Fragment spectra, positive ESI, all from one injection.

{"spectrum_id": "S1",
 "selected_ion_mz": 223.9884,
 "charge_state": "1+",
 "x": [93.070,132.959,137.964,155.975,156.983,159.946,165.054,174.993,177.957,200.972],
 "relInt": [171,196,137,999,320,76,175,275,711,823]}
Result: Likely inorganic or metal-containing ion. (p = 0.80). Eluted at 9.0 min.

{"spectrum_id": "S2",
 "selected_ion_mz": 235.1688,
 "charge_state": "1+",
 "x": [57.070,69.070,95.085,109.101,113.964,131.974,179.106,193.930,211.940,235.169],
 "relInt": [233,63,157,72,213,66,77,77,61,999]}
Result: Likely formula C15H22O2 ([M+H]+, ion C15H23O2+). (p = 0.79). Eluted at 9.0 min.
Annotated peaks: 57.070: C4H9+; 69.070: C5H9+; 95.085: C7H11+; 109.101: C8H13+; 179.106: C11H15O2+ loss of C4H8; 235.169: C15H23O2+ precursor

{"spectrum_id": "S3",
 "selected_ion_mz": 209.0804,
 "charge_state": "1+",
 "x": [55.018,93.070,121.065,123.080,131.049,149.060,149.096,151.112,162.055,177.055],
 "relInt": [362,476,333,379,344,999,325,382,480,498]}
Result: [M+H-H2O]+ of C11H14O5; best candidate, uncertain: Genipin, COC(=O)C1=COC(O)C2C(CO)=CCC12. (p = 0.57). Eluted at 9.0 min.
Annotated peaks: 55.018: C3H3O+; 93.070: C7H9+; 121.065: C8H9O+ loss of C3H4O3; 123.080: C8H11O+ loss of C3H2O3; 131.049: C9H7O+ loss of C2H6O3; 149.060: C9H9O2+ loss of C2H4O2; 177.055: C10H9O3+ loss of CH4O
Ranked candidates: Genipin, COC(=O)C1=COC(O)C2C(CO)=CCC12 as [M+H-H2O]+ (57%); COC(=O)C1=COC2OCC3=CCC1C32 as [M+H]+ (4%); COC(=O)C1=COC(O)C2C(C)=CC(O)C12 as [M+H-H2O]+ (in silico) (3%); other (36%)

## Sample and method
Source: Homo sapiens
Instrument: Q Exactive
Extract: ethanol-water (9:1)
Clinical group: healthy
Method: C18 positive ESI, Q Exactive
Material: feces
Dataset: Amerindians UrbanizationGradient
Tags: feces, urine, skin, urban
